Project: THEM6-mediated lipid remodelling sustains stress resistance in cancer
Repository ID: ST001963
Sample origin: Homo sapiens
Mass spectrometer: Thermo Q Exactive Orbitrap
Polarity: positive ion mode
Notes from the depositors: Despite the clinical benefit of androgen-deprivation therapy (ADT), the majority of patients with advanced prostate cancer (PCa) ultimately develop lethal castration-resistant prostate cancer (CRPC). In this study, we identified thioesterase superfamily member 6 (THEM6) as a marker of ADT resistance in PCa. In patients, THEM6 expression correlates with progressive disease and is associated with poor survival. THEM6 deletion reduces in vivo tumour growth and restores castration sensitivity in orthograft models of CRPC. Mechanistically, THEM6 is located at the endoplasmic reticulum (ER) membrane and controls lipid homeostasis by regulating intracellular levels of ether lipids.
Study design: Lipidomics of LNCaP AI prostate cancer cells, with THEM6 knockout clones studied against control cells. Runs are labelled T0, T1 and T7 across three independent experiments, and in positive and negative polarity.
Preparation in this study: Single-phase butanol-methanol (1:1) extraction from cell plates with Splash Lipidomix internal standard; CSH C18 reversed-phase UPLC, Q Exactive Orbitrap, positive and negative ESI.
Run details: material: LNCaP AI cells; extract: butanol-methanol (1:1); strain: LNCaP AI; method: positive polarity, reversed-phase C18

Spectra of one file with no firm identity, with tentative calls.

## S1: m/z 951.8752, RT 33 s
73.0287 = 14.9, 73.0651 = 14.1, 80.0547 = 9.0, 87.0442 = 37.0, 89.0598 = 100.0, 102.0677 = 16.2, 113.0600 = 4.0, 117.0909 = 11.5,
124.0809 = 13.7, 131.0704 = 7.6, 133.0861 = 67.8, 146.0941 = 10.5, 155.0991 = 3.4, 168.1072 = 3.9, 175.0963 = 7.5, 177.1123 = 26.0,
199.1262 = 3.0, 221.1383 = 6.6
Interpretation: Low-mass fragments fit 133.0861 C6H13O3+, 131.0704 C6H11O3+, 117.0909 C6H13O2+, 89.0598 C4H9O2+, 87.0442 C4H7O2+, 73.0651 C4H9O+, 73.0287 C3H5O2+. Commonly read as 133.0861 (polyethylene glycol unit), 89.0598 (polyethylene glycol unit), though other structures fit. Formula: undetermined. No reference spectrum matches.

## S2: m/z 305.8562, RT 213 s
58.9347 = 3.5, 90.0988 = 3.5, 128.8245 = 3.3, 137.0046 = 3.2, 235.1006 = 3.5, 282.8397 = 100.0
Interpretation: Reads as inorganic or metal-containing ion.

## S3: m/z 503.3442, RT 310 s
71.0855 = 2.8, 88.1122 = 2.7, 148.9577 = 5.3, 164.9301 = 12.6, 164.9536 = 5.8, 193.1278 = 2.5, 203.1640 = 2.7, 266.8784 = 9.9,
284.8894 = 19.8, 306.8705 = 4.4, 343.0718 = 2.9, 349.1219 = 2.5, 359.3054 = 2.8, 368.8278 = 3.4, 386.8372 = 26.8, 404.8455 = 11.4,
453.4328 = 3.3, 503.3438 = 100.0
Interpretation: Low-mass fragments fit 88.1122 C5H14N+, 71.0855 C5H11+. Formula: undetermined. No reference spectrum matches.

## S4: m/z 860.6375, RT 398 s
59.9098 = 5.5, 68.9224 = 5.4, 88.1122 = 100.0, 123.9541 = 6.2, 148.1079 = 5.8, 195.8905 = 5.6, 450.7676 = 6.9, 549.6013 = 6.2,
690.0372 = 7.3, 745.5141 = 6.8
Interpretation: Low-mass fragments fit 148.1079 C5H14N3O2+, 88.1122 C5H14N+. Formula: undetermined. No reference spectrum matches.

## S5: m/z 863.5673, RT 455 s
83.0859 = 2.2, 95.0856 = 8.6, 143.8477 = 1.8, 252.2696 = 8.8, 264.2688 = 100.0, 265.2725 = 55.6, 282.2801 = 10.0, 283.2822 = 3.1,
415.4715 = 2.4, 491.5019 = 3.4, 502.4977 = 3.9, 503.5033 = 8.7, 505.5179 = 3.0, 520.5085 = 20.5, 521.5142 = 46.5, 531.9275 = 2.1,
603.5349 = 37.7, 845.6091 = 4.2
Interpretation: Tentative composition C45H84O13P+. A better scan would help confirm this. Much of the strong signal is not assigned to this ion.

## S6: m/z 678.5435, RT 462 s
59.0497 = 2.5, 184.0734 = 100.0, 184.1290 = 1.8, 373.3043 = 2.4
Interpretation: Ion C37H77NO7P+, likely [M+H]+ of C37H76NO7P; structure open. Likely class: Glycerophospholipids.
Fragment ions: m/z 184.0734 C5H15NO4P+

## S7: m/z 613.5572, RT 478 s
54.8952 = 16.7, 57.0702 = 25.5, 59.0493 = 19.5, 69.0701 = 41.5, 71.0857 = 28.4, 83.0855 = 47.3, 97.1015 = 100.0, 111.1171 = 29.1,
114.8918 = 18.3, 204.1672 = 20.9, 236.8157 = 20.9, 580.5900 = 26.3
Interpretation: Formula candidates: C41H73O3+, score 0.62. Top candidate: [M+H]+ of C41H72O3. If C41H73O3+: main product ions: 111.1171 C8H15+, 97.1015 C7H13+, 83.0855 C6H11+, 71.0857 C5H11+, 69.0701 C5H9+, 59.0493 C3H7O+, 57.0702 C4H9+. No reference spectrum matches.

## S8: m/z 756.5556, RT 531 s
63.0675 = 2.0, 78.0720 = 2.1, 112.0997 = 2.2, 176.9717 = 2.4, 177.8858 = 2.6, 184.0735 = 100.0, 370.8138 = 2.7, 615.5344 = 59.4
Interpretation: Tentative composition C42H79NO8P+. Likely class: Glycerophospholipids.
Fragment ions: m/z 615.5344 C40H71O4+; m/z 184.0735 C5H15NO4P+

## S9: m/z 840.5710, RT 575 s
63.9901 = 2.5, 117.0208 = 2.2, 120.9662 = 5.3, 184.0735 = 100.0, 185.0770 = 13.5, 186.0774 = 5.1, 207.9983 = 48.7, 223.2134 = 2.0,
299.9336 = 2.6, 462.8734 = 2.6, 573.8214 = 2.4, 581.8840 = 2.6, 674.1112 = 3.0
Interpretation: Tentative composition C44H84NNaO10P+. This ion alone may not settle the call.
Fragment ions: m/z 207.9983 C3H8NNaO6P+

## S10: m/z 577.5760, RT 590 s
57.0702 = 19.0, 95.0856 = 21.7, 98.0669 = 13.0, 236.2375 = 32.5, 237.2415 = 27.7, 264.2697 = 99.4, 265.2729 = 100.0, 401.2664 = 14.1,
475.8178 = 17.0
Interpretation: Low-mass fragments fit 95.0856 C7H11+, 57.0702 C4H9+. Formula: undetermined. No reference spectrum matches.

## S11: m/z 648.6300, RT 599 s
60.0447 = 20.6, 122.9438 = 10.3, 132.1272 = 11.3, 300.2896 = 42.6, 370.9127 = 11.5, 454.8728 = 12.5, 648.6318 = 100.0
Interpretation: Tentative composition C42H82NO3+.
Fragment ions: m/z 648.6318 precursor; m/z 300.2896 C18H38NO2+; m/z 60.0447 C2H6NO+

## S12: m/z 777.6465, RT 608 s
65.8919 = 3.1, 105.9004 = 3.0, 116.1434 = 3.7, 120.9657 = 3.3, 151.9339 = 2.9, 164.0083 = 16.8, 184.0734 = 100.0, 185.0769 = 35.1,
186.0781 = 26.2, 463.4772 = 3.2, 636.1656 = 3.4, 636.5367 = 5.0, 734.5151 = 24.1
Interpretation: A weak lead: SM 38:0;O3, C43H89N2O7P, [M+H]+.

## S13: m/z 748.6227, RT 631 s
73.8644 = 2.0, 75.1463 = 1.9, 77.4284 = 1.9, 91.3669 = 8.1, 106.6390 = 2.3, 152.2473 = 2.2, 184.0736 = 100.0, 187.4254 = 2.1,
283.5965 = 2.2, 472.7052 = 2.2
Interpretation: Likely the lipid PC O-34:0 (C42H86NO7P, [M+H]+). A better scan would help confirm this.
Fragment ions: m/z 184.0736 C5H15NO4P+

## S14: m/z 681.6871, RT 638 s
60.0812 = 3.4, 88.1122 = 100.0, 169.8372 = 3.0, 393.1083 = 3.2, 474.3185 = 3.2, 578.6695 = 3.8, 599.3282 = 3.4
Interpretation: Low-mass fragments fit 88.1122 C5H14N+. Formula candidates: C43H89N2O3+, score 0.63. Top candidate: [M+H]+ of C43H88N2O3. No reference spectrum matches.

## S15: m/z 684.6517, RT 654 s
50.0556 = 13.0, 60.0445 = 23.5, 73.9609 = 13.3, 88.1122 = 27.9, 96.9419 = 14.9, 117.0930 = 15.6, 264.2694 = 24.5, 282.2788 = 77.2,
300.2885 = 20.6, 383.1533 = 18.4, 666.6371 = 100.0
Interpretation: Ion C42H86NO5+, likely [M+H]+ of C42H85NO5; structure open. Likely class: Sphingolipids.
Fragment ions: m/z 666.6371 C42H84NO4+; m/z 282.2788 C18H36NO+; m/z 264.2694 C18H34N+; m/z 88.1122 C5H14N+; m/z 60.0445 C2H6NO+

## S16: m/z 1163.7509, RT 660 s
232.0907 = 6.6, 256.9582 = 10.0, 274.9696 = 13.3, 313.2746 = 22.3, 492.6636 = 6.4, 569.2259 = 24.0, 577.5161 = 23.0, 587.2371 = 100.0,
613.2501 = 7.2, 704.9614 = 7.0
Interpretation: Tentative composition C59H114NaO16P2+. This ion alone may not settle the call. Much of the strong signal is not assigned to this ion.

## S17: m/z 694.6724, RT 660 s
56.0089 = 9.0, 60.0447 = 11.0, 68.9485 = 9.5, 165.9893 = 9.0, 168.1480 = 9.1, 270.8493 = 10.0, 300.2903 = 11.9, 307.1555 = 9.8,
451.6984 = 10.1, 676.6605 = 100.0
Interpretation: Tentative composition C44H88NO4+. Likely class: Sphingolipids.
Fragment ions: m/z 676.6605 C44H86NO3+; m/z 300.2903 C18H38NO2+; m/z 60.0447 C2H6NO+

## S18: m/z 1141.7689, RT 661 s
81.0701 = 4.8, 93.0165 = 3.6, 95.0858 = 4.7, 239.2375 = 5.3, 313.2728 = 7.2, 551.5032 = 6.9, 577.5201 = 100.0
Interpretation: Tentative composition C59H115O16P2+. Much of the strong signal is not assigned to this ion.

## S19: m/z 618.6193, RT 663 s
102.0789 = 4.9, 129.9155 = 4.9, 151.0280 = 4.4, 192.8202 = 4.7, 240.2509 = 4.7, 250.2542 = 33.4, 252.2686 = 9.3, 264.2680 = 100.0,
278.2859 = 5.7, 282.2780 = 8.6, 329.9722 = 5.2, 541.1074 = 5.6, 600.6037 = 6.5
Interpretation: Tentative composition C41H80NO2+. This spectrum alone may not be enough to confirm it.
Fragment ions: m/z 264.2680 C18H34N+; m/z 252.2686 C17H34N+; m/z 250.2542 C17H32N+

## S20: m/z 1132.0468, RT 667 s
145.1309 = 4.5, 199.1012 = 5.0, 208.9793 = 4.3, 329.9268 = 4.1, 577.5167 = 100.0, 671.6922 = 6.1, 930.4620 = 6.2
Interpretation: Ion formula C70H140NaO8+; adduct and structure open. This ion alone may not settle the call. Much of the strong signal is not assigned to this ion.

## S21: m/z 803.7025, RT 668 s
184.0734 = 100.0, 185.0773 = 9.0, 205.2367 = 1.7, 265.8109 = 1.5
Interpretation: Ion C46H96N2O6P+, likely [M+H]+ of C46H95N2O6P; structure open. Likely class: Sphingolipids.
Fragment ions: m/z 184.0734 C5H15NO4P+

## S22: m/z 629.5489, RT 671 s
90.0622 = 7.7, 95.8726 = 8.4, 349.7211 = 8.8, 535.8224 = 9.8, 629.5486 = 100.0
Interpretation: Reads as inorganic or metal-containing ion.

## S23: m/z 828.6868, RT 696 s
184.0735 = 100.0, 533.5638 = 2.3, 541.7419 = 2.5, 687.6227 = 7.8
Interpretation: Ion C48H95NO7P+, likely [M+H]+ of C48H94NO7P; structure open. Likely class: Glycerophospholipids.
Fragment ions: m/z 184.0735 C5H15NO4P+

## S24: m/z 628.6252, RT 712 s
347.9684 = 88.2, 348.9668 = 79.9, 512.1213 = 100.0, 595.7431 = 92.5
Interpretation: Reads as inorganic or metal-containing ion.

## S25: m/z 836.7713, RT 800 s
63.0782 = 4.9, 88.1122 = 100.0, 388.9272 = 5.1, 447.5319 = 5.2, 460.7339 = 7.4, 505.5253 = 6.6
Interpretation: Tentative composition C52H102NO6+.
